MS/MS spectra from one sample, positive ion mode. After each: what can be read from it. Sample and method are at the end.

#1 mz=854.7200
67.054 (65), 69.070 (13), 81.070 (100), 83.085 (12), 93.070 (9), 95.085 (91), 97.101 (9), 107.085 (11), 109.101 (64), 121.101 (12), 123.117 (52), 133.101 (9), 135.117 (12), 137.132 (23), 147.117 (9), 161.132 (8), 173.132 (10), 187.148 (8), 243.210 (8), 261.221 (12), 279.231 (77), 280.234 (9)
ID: Likely formula C54H92O6 ([M+NH4]+, ion C54H96NO6+). Class: Glycerolipids. A better scan would help confirm this. It comes off at 10.1 min.
Fragment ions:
67.054 C5H7+
69.070 C5H9+
81.070 C6H9+
83.085 C6H11+
93.070 C7H9+
95.085 C7H11+
97.101 C7H13+
107.085 C8H11+
109.101 C8H13+
121.101 C9H13+
123.117 C9H15+
133.101 C10H13+
135.117 C10H15+
137.132 C10H17+
147.117 C11H15+
161.132 C12H17+
173.132 C13H17+
187.148 C14H19+
243.210 C18H27+
261.221 C18H29O+
279.231 C18H31O2+

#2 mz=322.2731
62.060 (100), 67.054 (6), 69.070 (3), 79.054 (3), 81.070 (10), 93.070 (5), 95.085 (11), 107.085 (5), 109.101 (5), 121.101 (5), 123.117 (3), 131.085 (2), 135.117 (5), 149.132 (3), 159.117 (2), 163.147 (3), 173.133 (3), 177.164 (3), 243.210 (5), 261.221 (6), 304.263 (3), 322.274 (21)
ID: A weak lead: NAE 18:3, C20H35NO2, [M+H]+. It comes off at 10.1 min.
Fragment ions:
62.060 C2H8NO+
67.054 C5H7+
81.070 C6H9+
93.070 C7H9+
95.085 C7H11+
107.085 C8H11+
109.101 C8H13+
121.101 C9H13+
135.117 C10H15+
243.210 C18H27+
261.221 C18H29O+
322.274 C20H36NO2+ (precursor)

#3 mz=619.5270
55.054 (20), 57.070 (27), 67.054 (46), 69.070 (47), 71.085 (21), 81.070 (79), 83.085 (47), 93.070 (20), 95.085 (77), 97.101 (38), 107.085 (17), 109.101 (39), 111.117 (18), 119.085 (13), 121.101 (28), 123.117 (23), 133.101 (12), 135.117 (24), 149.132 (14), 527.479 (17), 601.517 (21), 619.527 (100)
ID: Likely formula C39H70O5 ([M+H]+, ion C39H71O5+). It comes off at 10.2 min.
Fragment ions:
55.054 C4H7+
57.070 C4H9+
67.054 C5H7+
69.070 C5H9+
71.085 C5H11+
81.070 C6H9+
83.085 C6H11+
93.070 C7H9+
95.085 C7H11+
97.101 C7H13+
107.085 C8H11+
109.101 C8H13+
111.117 C8H15+
119.085 C9H11+
121.101 C9H13+
123.117 C9H15+
133.101 C10H13+
135.117 C10H15+
149.132 C11H17+
527.479 C36H63O2+
601.517 C39H69O4+
619.527 C39H71O5+ (precursor)

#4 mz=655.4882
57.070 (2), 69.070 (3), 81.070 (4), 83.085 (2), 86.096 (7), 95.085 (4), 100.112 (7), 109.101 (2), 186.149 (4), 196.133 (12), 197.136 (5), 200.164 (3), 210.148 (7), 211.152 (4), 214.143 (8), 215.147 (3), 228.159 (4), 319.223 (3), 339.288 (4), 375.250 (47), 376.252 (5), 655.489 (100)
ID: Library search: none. Formula: undetermined. By mass alone: 109.101 C8H13+, 100.112 C6H14N+, 95.085 C7H11+, 86.096 C5H12N+, 83.085 C6H11+, 81.070 C6H9+, 69.070 C5H9+, 57.070 C4H9+. Often a marker: 86.096 (leucine or isoleucine immonium); isomers are possible. It comes off at 10.2 min.

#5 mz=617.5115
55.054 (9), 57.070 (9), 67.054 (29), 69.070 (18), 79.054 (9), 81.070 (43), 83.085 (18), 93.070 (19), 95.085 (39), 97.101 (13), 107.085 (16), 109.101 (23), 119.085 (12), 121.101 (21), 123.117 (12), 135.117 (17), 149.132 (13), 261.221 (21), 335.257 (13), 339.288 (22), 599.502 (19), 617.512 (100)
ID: Ion formula probably C39H69O5+. It comes off at 10.2 min.
Fragment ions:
55.054 C4H7+
57.070 C4H9+
67.054 C5H7+
69.070 C5H9+
79.054 C6H7+
81.070 C6H9+
83.085 C6H11+
93.070 C7H9+
95.085 C7H11+
97.101 C7H13+
107.085 C8H11+
109.101 C8H13+
119.085 C9H11+
121.101 C9H13+
123.117 C9H15+
135.117 C10H15+
149.132 C11H17+
261.221 C18H29O+
335.257 C21H35O3+
339.288 C21H39O3+
599.502 C39H67O4+
617.512 C39H69O5+ (precursor)

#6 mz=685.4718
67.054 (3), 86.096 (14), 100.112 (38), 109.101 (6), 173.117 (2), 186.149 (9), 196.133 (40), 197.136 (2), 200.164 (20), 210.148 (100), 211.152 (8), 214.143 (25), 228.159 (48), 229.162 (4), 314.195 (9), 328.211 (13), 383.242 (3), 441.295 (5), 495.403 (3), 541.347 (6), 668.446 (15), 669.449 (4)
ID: Likely formula C35H61N3O9 ([M+NH4]+, ion C35H65N4O9+). Class: Peptidomimetics. It comes off at 10.2 min.
Structure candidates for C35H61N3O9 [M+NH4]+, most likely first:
Enniatin A1, CCC(C)C1C(=O)OC(C(C)C)C(=O)N(C)C(C(C)CC)C(=O)OC(C(C)C)C(=O)N(C)C(C(C)C)C(=O)OC(C(C)C)C(=O)N1C, p=10%
CCC(C)C1C(=O)OC(C(C)C)C(=O)N(C)C(CC(C)C)C(=O)OC(C(C)C)C(=O)N(C)C(C(C)C)C(=O)OC(C(C)C)C(=O)N1C, p=3%
none of these, p=87%
Fragment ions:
86.096 C5H12N+
100.112 C6H14N+
109.101 C8H13+
186.149 C10H20NO2+
196.133 C11H18NO2+
200.164 C11H22NO2+
210.148 C12H20NO2+
214.143 C11H20NO3+
228.159 C12H22NO3+
314.195 C16H28NO5+
328.211 C17H30NO5+
441.295 C23H41N2O6+
541.347 C28H49N2O8+
668.446 C35H62N3O9+

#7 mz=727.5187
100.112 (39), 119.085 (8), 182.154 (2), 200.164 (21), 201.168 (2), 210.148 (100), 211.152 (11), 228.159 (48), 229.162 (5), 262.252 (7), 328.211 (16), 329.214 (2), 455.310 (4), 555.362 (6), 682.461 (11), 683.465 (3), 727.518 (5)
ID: Ion formula probably C38H71N4O9+. It comes off at 10.2 min.
Fragment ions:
100.112 C6H14N+
119.085 C9H11+
200.164 C11H22NO2+
210.148 C12H20NO2+
228.159 C12H22NO3+
262.252 C18H32N+
328.211 C17H30NO5+
555.362 C29H51N2O8+
682.461 C36H64N3O9+
727.518 C38H71N4O9+ (precursor)

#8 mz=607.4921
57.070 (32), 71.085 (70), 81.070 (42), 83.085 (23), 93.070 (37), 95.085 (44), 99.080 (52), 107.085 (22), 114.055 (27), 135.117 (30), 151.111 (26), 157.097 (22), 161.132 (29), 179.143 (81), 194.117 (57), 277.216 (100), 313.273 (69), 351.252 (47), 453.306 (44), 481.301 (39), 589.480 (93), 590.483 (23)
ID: Ion formula probably C37H67O6+. It comes off at 10.3 min.
Fragment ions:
57.070 C4H9+
71.085 C5H11+
81.070 C6H9+
83.085 C6H11+
93.070 C7H9+
95.085 C7H11+
99.080 C6H11O+
107.085 C8H11+
135.117 C10H15+
151.111 C10H15O+
161.132 C12H17+
179.143 C12H19O+
277.216 C18H29O2+
313.273 C19H37O3+
351.252 C21H35O4+
589.480 C37H65O5+

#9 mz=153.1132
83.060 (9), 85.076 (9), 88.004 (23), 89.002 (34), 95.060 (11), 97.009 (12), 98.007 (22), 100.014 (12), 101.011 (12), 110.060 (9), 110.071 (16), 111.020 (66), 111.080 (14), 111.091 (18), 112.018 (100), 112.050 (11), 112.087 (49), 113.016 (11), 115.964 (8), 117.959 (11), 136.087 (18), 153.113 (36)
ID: Ion formula C7H13N4+; adduct and structure open. Much of the strong signal is not assigned to this ion. It comes off at 10.3 min.

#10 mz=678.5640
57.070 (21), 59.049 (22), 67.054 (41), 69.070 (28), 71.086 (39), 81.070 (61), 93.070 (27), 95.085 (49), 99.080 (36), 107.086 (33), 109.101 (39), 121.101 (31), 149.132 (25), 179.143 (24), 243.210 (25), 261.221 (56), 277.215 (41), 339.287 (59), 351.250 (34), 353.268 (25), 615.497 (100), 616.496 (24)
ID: Ion formula probably C41H76NO6+. It comes off at 10.3 min.
Fragment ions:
57.070 C4H9+
59.049 C3H7O+
67.054 C5H7+
69.070 C5H9+
71.086 C5H11+
81.070 C6H9+
93.070 C7H9+
95.085 C7H11+
99.080 C6H11O+
107.086 C8H11+
109.101 C8H13+
121.101 C9H13+
149.132 C11H17+
179.143 C12H19O+
243.210 C18H27+
261.221 C18H29O+
277.215 C18H29O2+
339.287 C21H39O3+
353.268 C21H37O4+
615.497 C39H67O5+

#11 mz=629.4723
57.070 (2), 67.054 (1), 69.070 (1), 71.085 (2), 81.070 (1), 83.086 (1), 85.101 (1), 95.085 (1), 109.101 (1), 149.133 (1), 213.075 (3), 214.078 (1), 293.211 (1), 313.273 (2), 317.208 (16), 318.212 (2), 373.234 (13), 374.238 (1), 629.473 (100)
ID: Ion formula probably C37H66NaO6+. It comes off at 10.3 min.
Fragment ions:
57.070 C4H9+
69.070 C5H9+
71.085 C5H11+
81.070 C6H9+
95.085 C7H11+
109.101 C8H13+
213.075 C10H13O5+
313.273 C19H37O3+
317.208 C18H30NaO3+
373.234 C21H34NaO4+
629.473 C37H66NaO6+ (precursor)

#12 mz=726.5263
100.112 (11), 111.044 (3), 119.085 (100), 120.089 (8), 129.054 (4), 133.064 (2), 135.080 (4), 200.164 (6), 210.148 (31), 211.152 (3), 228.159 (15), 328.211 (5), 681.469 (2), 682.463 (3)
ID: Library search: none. Formula: undetermined. By mass alone: 119.085 C9H11+, 100.112 C6H14N+. It comes off at 10.3 min.

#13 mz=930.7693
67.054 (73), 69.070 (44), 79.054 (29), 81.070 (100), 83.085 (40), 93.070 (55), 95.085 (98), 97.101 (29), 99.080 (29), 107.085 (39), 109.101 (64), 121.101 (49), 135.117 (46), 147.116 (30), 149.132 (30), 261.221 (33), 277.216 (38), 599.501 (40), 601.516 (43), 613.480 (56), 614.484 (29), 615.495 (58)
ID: Likely formula C57H100O8 ([M+NH4]+, ion C57H104NO8+). It comes off at 10.3 min.
Fragment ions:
67.054 C5H7+
69.070 C5H9+
79.054 C6H7+
81.070 C6H9+
83.085 C6H11+
93.070 C7H9+
95.085 C7H11+
97.101 C7H13+
99.080 C6H11O+
107.085 C8H11+
109.101 C8H13+
121.101 C9H13+
135.117 C10H15+
147.116 C11H15+
149.132 C11H17+
261.221 C18H29O+
277.216 C18H29O2+
599.501 C39H67O4+
601.516 C39H69O4+
613.480 C39H65O5+
615.495 C39H67O5+

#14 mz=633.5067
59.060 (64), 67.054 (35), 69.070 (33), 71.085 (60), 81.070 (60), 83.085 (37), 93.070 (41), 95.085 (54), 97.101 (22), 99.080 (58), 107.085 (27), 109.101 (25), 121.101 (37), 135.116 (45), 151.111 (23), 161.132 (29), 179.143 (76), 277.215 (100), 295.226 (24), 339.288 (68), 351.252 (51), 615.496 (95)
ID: Ion formula probably C39H69O6+. It comes off at 10.3 min.
Fragment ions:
67.054 C5H7+
69.070 C5H9+
71.085 C5H11+
81.070 C6H9+
83.085 C6H11+
93.070 C7H9+
95.085 C7H11+
97.101 C7H13+
99.080 C6H11O+
107.085 C8H11+
109.101 C8H13+
121.101 C9H13+
135.116 C10H15+
151.111 C10H15O+
161.132 C12H17+
179.143 C12H19O+
277.215 C18H29O2+
295.226 C18H31O3+
339.288 C21H39O3+
351.252 C21H35O4+
615.496 C39H67O5+

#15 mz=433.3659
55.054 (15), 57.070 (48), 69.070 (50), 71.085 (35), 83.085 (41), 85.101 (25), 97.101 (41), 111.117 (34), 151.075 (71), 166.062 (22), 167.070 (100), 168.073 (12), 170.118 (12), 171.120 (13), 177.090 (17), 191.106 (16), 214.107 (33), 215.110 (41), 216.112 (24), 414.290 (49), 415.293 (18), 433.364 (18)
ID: Likely formula C28H48O3 ([M+H]+, ion C28H49O3+). It comes off at 10.3 min.
Fragment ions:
55.054 C4H7+
57.070 C4H9+
69.070 C5H9+
71.085 C5H11+
83.085 C6H11+
85.101 C6H13+
97.101 C7H13+
111.117 C8H15+
151.075 C9H11O2+
166.062 C9H10O3+•
167.070 C9H11O3+
177.090 C11H13O2+
191.106 C12H15O2+
433.364 C28H49O3+ (precursor)

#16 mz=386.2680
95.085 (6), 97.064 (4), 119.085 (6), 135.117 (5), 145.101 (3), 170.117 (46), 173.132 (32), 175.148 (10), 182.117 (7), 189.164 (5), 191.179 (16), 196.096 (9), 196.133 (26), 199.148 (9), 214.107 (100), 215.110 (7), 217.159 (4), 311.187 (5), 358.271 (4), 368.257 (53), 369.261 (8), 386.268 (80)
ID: Likely formula C24H35NO3 ([M+H]+, ion C24H36NO3+). It comes off at 10.3 min.
Fragment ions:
95.085 C7H11+
119.085 C9H11+
135.117 C10H15+
170.117 C9H16NO2+
173.132 C13H17+
175.148 C13H19+
182.117 C10H16NO2+
189.164 C14H21+
191.179 C14H23+
196.096 C10H14NO3+
196.133 C11H18NO2+
199.148 C15H19+
217.159 C15H21O+
368.257 C24H34NO2+
386.268 C24H36NO3+ (precursor)

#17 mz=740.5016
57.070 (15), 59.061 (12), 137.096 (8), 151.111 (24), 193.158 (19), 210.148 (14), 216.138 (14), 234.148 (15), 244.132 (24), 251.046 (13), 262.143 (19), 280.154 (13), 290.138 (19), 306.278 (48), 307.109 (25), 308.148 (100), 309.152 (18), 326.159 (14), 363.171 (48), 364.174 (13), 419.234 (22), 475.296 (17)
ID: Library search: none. Formula: undetermined. By mass alone: 151.111 C10H15O+, 137.096 C9H13O+, 59.061 C2H7N2+, 57.070 C4H9+. It comes off at 10.3 min.

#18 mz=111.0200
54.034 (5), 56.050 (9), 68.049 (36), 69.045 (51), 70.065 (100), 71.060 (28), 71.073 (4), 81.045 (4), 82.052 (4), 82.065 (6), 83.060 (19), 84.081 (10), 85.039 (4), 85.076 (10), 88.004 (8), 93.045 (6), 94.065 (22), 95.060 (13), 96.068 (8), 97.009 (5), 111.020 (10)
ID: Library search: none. Formula: undetermined. It comes off at 10.4 min.

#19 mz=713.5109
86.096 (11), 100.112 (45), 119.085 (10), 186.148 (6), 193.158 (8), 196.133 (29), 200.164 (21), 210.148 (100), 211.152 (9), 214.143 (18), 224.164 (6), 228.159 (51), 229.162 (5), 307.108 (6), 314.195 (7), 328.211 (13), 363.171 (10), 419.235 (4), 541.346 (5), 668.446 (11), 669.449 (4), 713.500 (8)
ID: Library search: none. Tentative formulas, best first: C39H73N2O7S+ (score 0.15, explains 93%). By mass alone: 119.085 C9H11+, 100.112 C6H14N+, 86.096 C5H12N+. It comes off at 10.4 min.

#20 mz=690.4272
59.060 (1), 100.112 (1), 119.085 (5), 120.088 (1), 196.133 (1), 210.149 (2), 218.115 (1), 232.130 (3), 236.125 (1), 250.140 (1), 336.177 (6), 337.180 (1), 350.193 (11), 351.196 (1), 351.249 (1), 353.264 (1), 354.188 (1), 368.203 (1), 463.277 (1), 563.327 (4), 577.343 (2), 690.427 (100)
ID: Likely formula C35H61N3O9 ([M+Na]+, ion C35H61N3NaO9+). Class: Peptidomimetics. It comes off at 10.4 min.
Structure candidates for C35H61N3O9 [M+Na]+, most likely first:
Enniatin A1, CCC(C)C1C(=O)OC(C(C)C)C(=O)N(C)C(C(C)CC)C(=O)OC(C(C)C)C(=O)N(C)C(C(C)C)C(=O)OC(C(C)C)C(=O)N1C, p=33%
CCC(C)C1OC(=O)C(C(C)C)N(C)C(=O)C(C(C)C)OC(=O)C(CC(C)C)N(C)C(=O)C(C(C)C)OC(=O)C(C(C)C)N(C)C1=O, p=8%
CCC(C)C1C(=O)OC(C(C)C)C(=O)N(C)C(CC(C)C)C(=O)OC(C(C)C)C(=O)N(C)C(C(C)C)C(=O)OC(C(C)C)C(=O)N1C, p=6%
Enniatin E, CCC(C)C1C(=O)OC(C(C)C)C(=O)N(C)C(C(C)C)C(=O)OC(C(C)C)C(=O)N(C)C(CC(C)C)C(=O)OC(C(C)C)C(=O)N1C, p=5%
none of these, p=48%
Fragment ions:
59.060 C2H7N2+
100.112 C6H14N+
119.085 C9H11+
196.133 C11H18NO2+
210.149 C12H20NO2+
218.115 C11H17NNaO2+
232.130 C12H19NNaO2+
236.125 C11H19NNaO3+
354.188 C16H29NNaO6+
463.277 C23H40N2NaO6+
563.327 C28H48N2NaO8+
577.343 C29H50N2NaO8+
690.427 C35H61N3NaO9+ (precursor)

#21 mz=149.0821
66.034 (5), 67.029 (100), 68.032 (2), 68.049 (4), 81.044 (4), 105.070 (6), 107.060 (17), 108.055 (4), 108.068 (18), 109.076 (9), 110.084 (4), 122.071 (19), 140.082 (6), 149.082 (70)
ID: Likely formula C7H8N4 ([M+H]+, ion C7H9N4+). It comes off at 10.4 min.
Structure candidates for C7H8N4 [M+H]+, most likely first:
(4,6-Dimethylpyrimidin-2-yl)cyanamide, Cc1cc(C)nc(NC#N)n1, p=17%
(2,6-dimethylpyrimidin-4-yl)cyanamide, Cc1cc(NC#N)nc(C)n1, p=10%
5,7-dimethyl-[1,2,4]triazolo[1,5-a]pyrimidine, Cc1cc(C)n2ncnc2n1, p=6%
none of these, p=67%
Fragment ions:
66.034 C4H4N+
67.029 C3H3N2+
68.049 C4H6N+
107.060 C6H7N2+
108.055 C5H6N3+
108.068 C6H8N2+•
109.076 C6H9N2+
122.071 C6H8N3+
149.082 C7H9N4+ (precursor)

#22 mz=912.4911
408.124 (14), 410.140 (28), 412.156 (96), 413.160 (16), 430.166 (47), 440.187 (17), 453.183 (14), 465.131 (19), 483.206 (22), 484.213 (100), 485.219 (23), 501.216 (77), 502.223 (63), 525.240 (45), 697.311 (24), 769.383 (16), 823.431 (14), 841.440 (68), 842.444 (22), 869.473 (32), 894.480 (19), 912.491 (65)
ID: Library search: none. Formula: undetermined. Mass differences fit H2O to 894.480. It comes off at 10.4 min.

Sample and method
Sample origin: Alternaria
Acquired on: Q Exactive
Preparation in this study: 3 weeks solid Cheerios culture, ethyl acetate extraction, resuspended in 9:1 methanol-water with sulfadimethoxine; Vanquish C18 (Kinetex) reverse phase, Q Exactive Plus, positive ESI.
Sample metadata: material: fungal culture extract; time: 3 weeks; extract: ethyl acetate; method: C18 reverse phase, positive ESI, Q Exactive
Project: Chemical and Genetic Fungal Diversity
